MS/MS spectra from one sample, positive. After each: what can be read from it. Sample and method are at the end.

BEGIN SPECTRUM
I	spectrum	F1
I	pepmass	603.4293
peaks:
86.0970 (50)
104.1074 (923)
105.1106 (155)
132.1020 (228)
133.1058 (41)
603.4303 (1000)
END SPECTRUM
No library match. No formula scored well. Small ions: 132.1020 C6H14NO2+, 104.1074 C5H14NO+, 86.0970 C5H12N+. Commonly read as 104.1074 (choline), though other structures fit. Retention 10.8 min.

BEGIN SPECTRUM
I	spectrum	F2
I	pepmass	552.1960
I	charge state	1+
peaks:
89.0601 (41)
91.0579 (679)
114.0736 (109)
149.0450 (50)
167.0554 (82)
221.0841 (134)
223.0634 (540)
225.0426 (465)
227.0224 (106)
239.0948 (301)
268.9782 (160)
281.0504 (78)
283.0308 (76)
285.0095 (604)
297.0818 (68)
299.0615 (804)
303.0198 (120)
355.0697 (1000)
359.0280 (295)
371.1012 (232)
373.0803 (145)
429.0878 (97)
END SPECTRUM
Likely siloxane background ion. Estimated probability 0.95. Retention 12.0 min.

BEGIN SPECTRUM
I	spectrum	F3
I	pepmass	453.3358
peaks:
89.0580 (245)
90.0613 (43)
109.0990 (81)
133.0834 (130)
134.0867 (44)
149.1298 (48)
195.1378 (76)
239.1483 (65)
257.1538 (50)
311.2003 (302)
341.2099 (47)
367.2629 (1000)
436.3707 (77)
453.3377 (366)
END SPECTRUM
The ion is C30H45O3+. A better scan would help confirm this. Estimated probability 0.98. Retention 11.2 min.
Annotated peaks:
  m/z 453.3377 C30H45O3+ precursor
  m/z 367.2629 C25H35O2+ loss of C5H10O
  m/z 311.2003 C21H27O2+
  m/z 257.1538 C17H21O2+
  m/z 195.1378 C12H19O2+
Chance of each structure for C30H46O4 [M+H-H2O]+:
  enoxolone, CC1(C(=O)O)CCC2(C)CCC3(C)C(=CC(=O)C4C5(C)CCC(O)C(C)(C)C5CCC43C)C2C1, p=0.11
  something else, p=0.89

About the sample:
Source given for the study: environmental samples
Instrument: Q Exactive
Preparation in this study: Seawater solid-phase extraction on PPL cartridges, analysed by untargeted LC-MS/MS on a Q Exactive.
Material: coastal sea water DOM
Extract: PPL solid-phase extraction
Data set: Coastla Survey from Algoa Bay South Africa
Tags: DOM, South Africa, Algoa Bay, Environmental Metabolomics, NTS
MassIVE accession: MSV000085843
